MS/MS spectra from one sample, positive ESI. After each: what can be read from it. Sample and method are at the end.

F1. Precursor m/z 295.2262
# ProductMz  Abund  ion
197.0121  100
99.0441  85  C5H7O2+
173.1326  75
201.1639  66  C15H21+ loss of C3H10O3
149.1325  54  C11H17+
133.1012  52  C10H13+
71.0495  40  C4H7O+
215.0227  38
141.0910  35  C8H13O2+
267.0552  34
159.1170  34  C12H15+
109.0648  34  C7H9O+
151.0391  33
259.2053  32  C18H27O+ loss of 2 H2O
95.0854  32  C7H11+
121.1011  30  C9H13+
107.0857  30  C8H11+
93.0701  22  C7H9+
145.1012  22  C11H13+
109.1012  22  C8H13+
81.0336  21  C5H5O+
123.0803  21  C8H11O+
81.0700  21  C6H9+
125.0599  21  C7H9O2+
125.0960  18  C8H13O+
131.0856  18  C10H11+
179.0011  17
161.1326  17  C12H17+
241.1948  17  C18H25+ loss of 3 H2O
119.0854  17  C9H11+
127.1117  17  C8H15O+
99.0805  16  C6H11O+
157.1012  16  C12H13+
163.0755  15
185.1319  15
237.0901  14
Which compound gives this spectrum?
C18H31O3+; most likely C18H30O3 as [M+H]+. No structure assigned. Confidence 0.89. RT 3.4 min.

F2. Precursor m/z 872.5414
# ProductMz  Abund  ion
89.0598  100  C4H9O2+
133.0860  52  C6H13O3+
87.0441  23  C4H7O2+
81.0335  18  C5H5O+
177.1124  10  C8H17O4+
79.0544  10  C6H7+
81.0699  6  C6H9+
83.0495  6  C5H7O+
Best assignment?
Tentatively OCCOCCOCCOCCOCCOCCOCCOCCOCCOCCOCCOCCOCCOCCOCCOCCOCCOCCOCCO (C38H78O20, [M+NH4]+). Class: Organooxygen compounds. Confidence 0.70. RT 3.4 min.
Ranked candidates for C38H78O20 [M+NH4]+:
- OCCOCCOCCOCCOCCOCCOCCOCCOCCOCCOCCOCCOCCOCCOCCOCCOCCOCCOCCO (0.70)
- something else (0.30)

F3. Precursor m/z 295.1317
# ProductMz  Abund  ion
237.0910  100  C16H13O2+ loss of C3H6O
219.0805  17  C16H11O+ loss of C3H8O2
211.0753  16  C14H11O2+ loss of C5H8O
199.0753  14  C13H11O2+ loss of C6H8O
295.1315  10  C19H19O3+ precursor
197.0120  10
209.0962  8  C15H13O+ loss of C4H6O2
238.0943  7
225.0910  7  C15H13O2+ loss of C4H6O
267.0538  5
191.0854  5  C15H11+
277.1218  4  C19H17O2+ loss of H2O
Identity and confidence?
C19H19O3+; most likely C19H18O3 as [M+H]+. No structure assigned. Confidence 0.72. RT 3.4 min.
Ranked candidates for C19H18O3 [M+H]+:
- O=C1C=CCCc2ccc(O)c(c2)-c2cc(ccc2O)CC1 (0.14)
- O=C1C=CCCCc2ccc(O)c(c2)-c2cc(ccc2O)C1 (0.08)
- O=C1C=CCc2ccc(O)c(c2)-c2cc(ccc2O)CCC1 (0.03)
- something else (0.75)

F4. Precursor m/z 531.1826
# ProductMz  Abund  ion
531.1840  100  C25H32NaO11+ precursor
181.0493  29  C9H9O4+
149.0595  19  C9H9O2+
369.0784  11  C14H18NaO10+
105.0336  10  C7H5O+
325.0526  8  C12H14NaO9+
351.0682  8  C14H16NaO9+
89.0603  6  C4H9O2+
182.0529  6
121.0945  5
251.3041  5
246.1546  5
Which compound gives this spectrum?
Tentative composition C25H32NaO11+. Confidence 0.86. RT 3.4 min.

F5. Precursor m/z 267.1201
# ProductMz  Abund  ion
181.1224  100  C11H17O2+ loss of CH3NaO3
105.0336  98  C7H5O+
245.0472  86
267.1213  70  C12H20NaO5+ precursor
197.0124  40
249.1848  28
111.0805  26  C7H11O+
85.0650  25  C5H9O+
249.1470  24
97.0647  23  C6H9O+
214.9855  22
163.1117  21  C11H15O+
127.1118  15  C8H15O+
109.1013  15  C8H13+
95.0492  15  C6H7O+
151.1116  14  C10H15O+
71.0495  14  C4H7O+
106.0368  14
169.1223  14  C10H17O2+ loss of C2H3NaO3
153.9925  13
107.0856  12  C8H11+
99.0442  12  C5H7O2+
209.1176  12  C12H17O3+ loss of H3NaO2
81.0702  11  C6H9+
215.0231  11
204.1024  11
151.9871  11
163.0278  11
265.0006  10
123.0805  10  C8H11O+
95.0856  10  C7H11+
93.0700  10  C7H9+
125.0964  10  C8H13O+
109.0649  10  C7H9O+
179.0013  9
155.1065  9  C9H15O2+
What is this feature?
Tentative composition C12H20NaO5+. This spectrum alone may not be enough to confirm it. Confidence 0.55. RT 3.4 min.

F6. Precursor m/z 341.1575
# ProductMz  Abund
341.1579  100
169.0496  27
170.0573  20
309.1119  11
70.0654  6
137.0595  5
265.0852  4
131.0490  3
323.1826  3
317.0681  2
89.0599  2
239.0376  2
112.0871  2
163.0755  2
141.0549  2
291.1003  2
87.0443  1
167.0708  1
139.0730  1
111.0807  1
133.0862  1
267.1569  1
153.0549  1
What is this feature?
Fragments with one fitting formula: 141.0549 C7H9O3+, 89.0599 C4H9O2+, 70.0654 C4H8N+. Commonly read as 70.0654 (proline immonium), though other structures fit. RT 3.4 min.

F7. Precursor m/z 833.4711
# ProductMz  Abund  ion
81.0337  100  C5H5O+
79.0545  45  C6H7+
833.4749  44  C36H74NaO19+ precursor
83.0493  39  C5H7O+
95.0492  38  C6H7O+
81.0701  31  C6H9+
131.0858  30  C10H11+
91.0543  29  C7H7+
93.0701  23  C7H9+
109.0649  14  C7H9O+
95.0857  13  C7H11+
105.0701  12  C8H9+
123.0804  12  C8H11O+
67.0548  12  C5H7+
97.0648  11  C6H9O+
133.1011  11  C10H13+
107.0857  11  C8H11+
107.0490  10  C7H7O+
157.1011  10  C12H13+
71.0494  9  C4H7O+
135.0810  9  C9H11O+
133.0653  9  C9H9O+
117.0698  9  C9H9+
55.0547  8  C4H7+
119.0855  8  C9H11+
121.0646  8  C8H9O+
221.1174  8  C13H17O3+
579.3609  7
147.0804  7  C10H11O+
101.0596  7  C5H9O2+
139.0753  7  C8H11O2+
159.1165  7  C12H15+
145.1017  6  C11H13+
187.0182  6
177.0913  6  C11H13O2+
169.1017  6  C13H13+
Which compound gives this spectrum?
Tentatively OCCOCCOCCOCCOCCOCCOCCOCCOCCOCCOCCOCCOCCOCCOCCOCCOCCOCCO (C36H74O19, [M+Na]+). Class: Organooxygen compounds. This ion alone may not settle the call. Confidence 0.63. RT 3.3 min.

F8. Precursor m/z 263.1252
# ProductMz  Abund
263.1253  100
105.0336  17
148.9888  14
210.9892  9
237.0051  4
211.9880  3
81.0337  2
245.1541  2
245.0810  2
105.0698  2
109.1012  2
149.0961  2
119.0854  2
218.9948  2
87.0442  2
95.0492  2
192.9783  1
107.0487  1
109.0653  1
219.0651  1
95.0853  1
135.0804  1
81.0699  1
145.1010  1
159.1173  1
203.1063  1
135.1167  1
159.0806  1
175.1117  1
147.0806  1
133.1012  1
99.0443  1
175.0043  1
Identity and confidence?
Tentative composition C13H20NaO4+. This spectrum alone may not be enough to confirm it. RT 3.4 min.

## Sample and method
Mass spectrometer: Q Exactive
This injection: run type: blank; method: C18 RP-UHPLC Q Exactive positive
Project: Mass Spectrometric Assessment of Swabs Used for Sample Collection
Keywords: Swab, metabolomics, GNPS, feces
